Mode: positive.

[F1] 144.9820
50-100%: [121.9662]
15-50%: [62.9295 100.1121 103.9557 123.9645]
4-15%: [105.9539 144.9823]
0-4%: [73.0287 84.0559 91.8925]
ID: Likely inorganic or metal-containing ion. (p = 0.80). It comes off at 475 s.

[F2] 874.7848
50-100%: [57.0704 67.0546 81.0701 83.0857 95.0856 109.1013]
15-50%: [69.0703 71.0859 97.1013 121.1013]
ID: Best ion formula, uncertain: C55H104NO6+. It comes off at 477 s.
Peak formulas, by exact mass: 57.0704: C4H9+; 67.0546: C5H7+; 69.0703: C5H9+; 71.0859: C5H11+; 81.0701: C6H9+; 83.0857: C6H11+; 95.0856: C7H11+; 97.1013: C7H13+; 109.1013: C8H13+; 121.1013: C9H13+

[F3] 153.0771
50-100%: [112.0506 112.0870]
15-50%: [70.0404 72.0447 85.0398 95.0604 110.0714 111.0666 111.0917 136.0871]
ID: Best ion formula, uncertain: C6H9N4O+. (p = 0.85). It comes off at 478 s.
Peak formulas, by exact mass: 72.0447: C3H6NO+; 85.0398: C3H5N2O+; 95.0604: C5H7N2+; 110.0714: C5H8N3+; 111.0666: C4H7N4+; 112.0506: C4H6N3O+

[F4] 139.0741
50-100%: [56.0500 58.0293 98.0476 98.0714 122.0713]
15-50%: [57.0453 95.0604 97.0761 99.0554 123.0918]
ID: Fragments with one fitting formula: 122.0713 C6H8N3+, 99.0554 C4H7N2O+, 98.0714 C4H8N3+, 97.0761 C5H9N2+, 95.0604 C5H7N2+. It comes off at 479 s.

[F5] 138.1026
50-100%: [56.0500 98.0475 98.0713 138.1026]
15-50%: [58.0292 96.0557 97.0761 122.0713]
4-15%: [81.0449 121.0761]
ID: Ion C7H12N3+, likely [M+H]+ of C7H11N3; structure open. (p = 0.82). It comes off at 481 s.
Peak formulas, by exact mass: 56.0500: C3H6N+; 81.0449: C4H5N2+; 96.0557: C4H6N3+; 97.0761: C5H9N2+; 98.0713: C4H8N3+; 121.0761: C7H9N2+; 122.0713: C6H8N3+; 138.1026: C7H12N3+ precursor

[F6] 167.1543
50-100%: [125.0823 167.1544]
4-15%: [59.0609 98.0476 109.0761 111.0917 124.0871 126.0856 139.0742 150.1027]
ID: Best ion formula, uncertain: C10H19N2+. This ion alone may not settle the call. Much of the strong signal is not assigned to this ion. It comes off at 482 s.

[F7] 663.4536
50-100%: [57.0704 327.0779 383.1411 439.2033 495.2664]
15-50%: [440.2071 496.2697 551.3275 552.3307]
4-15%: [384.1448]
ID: No confident match or formula. It comes off at 483 s.

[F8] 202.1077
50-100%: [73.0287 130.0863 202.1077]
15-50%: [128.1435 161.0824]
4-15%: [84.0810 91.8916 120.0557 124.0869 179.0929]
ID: Composition C9H16NO4+; not identified further. A better scan would help confirm this. (p = 0.98). It comes off at 483 s.
Peak formulas, by exact mass: 73.0287: C3H5O2+; 84.0810: C5H10N+; 130.0863: C6H12NO2+; 202.1077: C9H16NO4+ precursor

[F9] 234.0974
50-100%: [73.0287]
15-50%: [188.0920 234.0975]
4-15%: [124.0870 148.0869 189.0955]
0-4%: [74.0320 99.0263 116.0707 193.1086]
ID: Ion C9H16NO6+, likely [M+H]+ of C9H15NO6; structure open. Likely class: Carboxylic acids and derivatives. A better scan would help confirm this. (p = 0.81). It comes off at 485 s.
Peak formulas, by exact mass: 73.0287: C3H5O2+; 188.0920: C8H14NO4+; 234.0975: C9H16NO6+ precursor
Chance of each structure for C9H15NO6 [M+H]+: 2-[bis(2-formyloxyethyl)amino]ethyl formate, O=COCCN(CCOC=O)CCOC=O, p=41%; 3-[bis(2-formyloxyethyl)amino]propanoic acid, O=COCCN(CCOC=O)CCC(=O)O, p=4%; none of these, p=55%

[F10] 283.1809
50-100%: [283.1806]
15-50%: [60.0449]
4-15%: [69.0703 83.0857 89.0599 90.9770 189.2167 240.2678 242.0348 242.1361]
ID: Fragments with one fitting formula: 83.0857 C6H11+, 69.0703 C5H9+, 60.0449 C2H6NO+. Ranked ion formulas (unconfirmed): C18H23N2O+ 0.11. It comes off at 486 s.

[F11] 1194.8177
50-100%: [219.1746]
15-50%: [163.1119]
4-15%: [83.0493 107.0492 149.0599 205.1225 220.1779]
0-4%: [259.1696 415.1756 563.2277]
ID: [M+NH4]+ of C73H108O12; a weak lead is Antioxidant 1010, CC(C)(C)c1cc(CCC(=O)OCC(COC(=O)CCc2cc(C(C)(C)C)c(O)c(C(C)(C)C)c2)(COC(=O)CCc2cc(C(C)(C)C)c(O)c(C(C)(C)C)c2)COC(=O)CCc2cc(C(C)(C)C)c(O)c(C(C)(C)C)c2)cc(C(C)(C)C)c1O or something close to it. (p = 0.68). It comes off at 487 s.
Peak formulas, by exact mass: 83.0493: C5H7O+; 107.0492: C7H7O+; 149.0599: C9H9O2+; 163.1119: C11H15O+; 205.1225: C13H17O2+; 219.1746: C15H23O+
Chance of each structure for C73H108O12 [M+NH4]+: Antioxidant 1010, CC(C)(C)c1cc(CCC(=O)OCC(COC(=O)CCc2cc(C(C)(C)C)c(O)c(C(C)(C)C)c2)(COC(=O)CCc2cc(C(C)(C)C)c(O)c(C(C)(C)C)c2)COC(=O)CCc2cc(C(C)(C)C)c(O)c(C(C)(C)C)c2)cc(C(C)(C)C)c1O, p=46%; none of these, p=54%

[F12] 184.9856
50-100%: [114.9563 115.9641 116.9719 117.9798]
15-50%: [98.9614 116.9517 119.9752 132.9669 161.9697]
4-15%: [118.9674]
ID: Likely inorganic or metal-containing ion. (p = 0.80). It comes off at 492 s.

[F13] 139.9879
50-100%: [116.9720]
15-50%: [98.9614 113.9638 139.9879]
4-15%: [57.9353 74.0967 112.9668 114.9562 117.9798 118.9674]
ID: Likely inorganic or metal-containing ion. (p = 0.80). It comes off at 492 s.

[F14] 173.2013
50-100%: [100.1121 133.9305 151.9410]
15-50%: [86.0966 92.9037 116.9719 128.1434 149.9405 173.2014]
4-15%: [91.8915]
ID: Ion C10H25N2+, likely [M+H]+ of C10H24N2; structure open. Much of the strong signal is not assigned to this ion. It comes off at 493 s.

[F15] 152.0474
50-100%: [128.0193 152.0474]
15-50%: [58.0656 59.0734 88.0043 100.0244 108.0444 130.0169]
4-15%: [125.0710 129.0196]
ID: Fragments with one fitting formula: 108.0444 C6H6NO+, 58.0656 C3H8N+. It comes off at 494 s.

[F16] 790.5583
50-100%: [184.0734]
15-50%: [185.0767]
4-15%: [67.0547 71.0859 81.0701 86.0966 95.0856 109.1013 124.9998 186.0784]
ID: Ion C42H81NO10P+, likely [M+H]+ of C42H80NO10P; structure open. (p = 0.88). It comes off at 495 s.
Peak formulas, by exact mass: 67.0547: C5H7+; 71.0859: C5H11+; 81.0701: C6H9+; 86.0966: C5H12N+; 95.0856: C7H11+; 109.1013: C8H13+; 124.9998: C2H6O4P+; 184.0734: C5H15NO4P+

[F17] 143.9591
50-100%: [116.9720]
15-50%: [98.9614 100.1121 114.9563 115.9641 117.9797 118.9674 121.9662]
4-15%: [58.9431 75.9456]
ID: Likely inorganic or metal-containing ion. (p = 0.80). It comes off at 495 s.

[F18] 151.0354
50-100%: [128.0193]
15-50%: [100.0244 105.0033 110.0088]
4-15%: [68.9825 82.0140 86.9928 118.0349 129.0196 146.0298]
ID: Probably not a sample metabolite as such: magnesium adduct ion, MgC5H7N2O2+. (p = 0.79). It comes off at 496 s.

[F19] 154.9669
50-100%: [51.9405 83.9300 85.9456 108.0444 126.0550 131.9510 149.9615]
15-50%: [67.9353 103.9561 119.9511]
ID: Likely inorganic or metal-containing ion. (p = 0.80). It comes off at 496 s.

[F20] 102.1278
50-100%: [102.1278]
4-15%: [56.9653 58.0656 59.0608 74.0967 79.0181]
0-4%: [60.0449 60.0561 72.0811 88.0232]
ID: Ion C6H16N+, likely [M+H]+ of C6H15N; structure open. It comes off at 497 s.

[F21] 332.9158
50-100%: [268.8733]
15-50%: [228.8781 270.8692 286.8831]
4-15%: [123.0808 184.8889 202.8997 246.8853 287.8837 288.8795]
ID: Likely inorganic or metal-containing ion. (p = 0.80). It comes off at 497 s.

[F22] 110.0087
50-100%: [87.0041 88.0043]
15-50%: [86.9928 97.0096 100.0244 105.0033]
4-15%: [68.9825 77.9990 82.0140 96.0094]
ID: Probably not a sample metabolite as such: magnesium adduct ion, MgC3H4NO2+. A better scan would help confirm this. (p = 0.94). It comes off at 497 s.

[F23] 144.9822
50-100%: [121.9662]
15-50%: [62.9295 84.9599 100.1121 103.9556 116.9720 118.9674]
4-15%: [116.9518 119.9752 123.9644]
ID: Likely inorganic or metal-containing ion. (p = 0.80). It comes off at 498 s.

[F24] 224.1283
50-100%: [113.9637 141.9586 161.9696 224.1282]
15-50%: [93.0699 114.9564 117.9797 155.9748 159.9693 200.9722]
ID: Best ion formula, uncertain: C12H18NO3+. A better scan would help confirm this. Much of the strong signal is not assigned to this ion. It comes off at 498 s.

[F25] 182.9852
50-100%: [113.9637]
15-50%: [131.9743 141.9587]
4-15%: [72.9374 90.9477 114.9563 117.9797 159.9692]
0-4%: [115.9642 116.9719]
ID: Likely inorganic or metal-containing ion. (p = 0.80). It comes off at 499 s.

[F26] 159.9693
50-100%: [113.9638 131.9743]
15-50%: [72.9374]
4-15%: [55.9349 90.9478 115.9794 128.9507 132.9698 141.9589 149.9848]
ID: Likely inorganic or metal-containing ion. (p = 0.80). It comes off at 499 s.

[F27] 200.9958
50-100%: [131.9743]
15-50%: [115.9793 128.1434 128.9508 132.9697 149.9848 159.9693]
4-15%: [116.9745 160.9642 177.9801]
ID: Likely inorganic or metal-containing ion. (p = 0.80). It comes off at 499 s.

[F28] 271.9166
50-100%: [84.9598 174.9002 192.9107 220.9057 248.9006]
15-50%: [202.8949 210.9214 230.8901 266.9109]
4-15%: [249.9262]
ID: Likely inorganic or metal-containing ion. (p = 0.80). It comes off at 500 s.

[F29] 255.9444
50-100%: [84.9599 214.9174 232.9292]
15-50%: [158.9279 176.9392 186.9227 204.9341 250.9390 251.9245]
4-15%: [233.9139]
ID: Likely inorganic or metal-containing ion. (p = 0.80). It comes off at 500 s.

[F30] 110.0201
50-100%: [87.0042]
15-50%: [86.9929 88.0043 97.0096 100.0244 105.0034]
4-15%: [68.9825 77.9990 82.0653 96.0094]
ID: Probably not a sample metabolite as such: magnesium adduct ion, MgC2H4N3O+. (p = 0.91). It comes off at 501 s.

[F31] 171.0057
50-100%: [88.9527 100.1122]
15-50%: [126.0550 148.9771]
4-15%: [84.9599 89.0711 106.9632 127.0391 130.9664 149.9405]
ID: Likely inorganic or metal-containing ion. A better scan would help confirm this. (p = 0.78). It comes off at 502 s.

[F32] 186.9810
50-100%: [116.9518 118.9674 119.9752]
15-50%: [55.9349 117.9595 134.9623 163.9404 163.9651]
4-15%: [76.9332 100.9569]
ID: Likely inorganic or metal-containing ion. (p = 0.80). It comes off at 503 s.

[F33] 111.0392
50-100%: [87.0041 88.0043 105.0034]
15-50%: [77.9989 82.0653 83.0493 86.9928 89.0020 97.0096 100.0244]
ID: No annotation. It comes off at 504 s.

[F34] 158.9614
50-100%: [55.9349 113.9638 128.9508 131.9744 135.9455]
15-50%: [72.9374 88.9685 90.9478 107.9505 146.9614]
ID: Likely inorganic or metal-containing ion. (p = 0.80). It comes off at 504 s.

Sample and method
Organism or sample type: Homo sapiens
MS platform: Q Exactive
Material: human milk
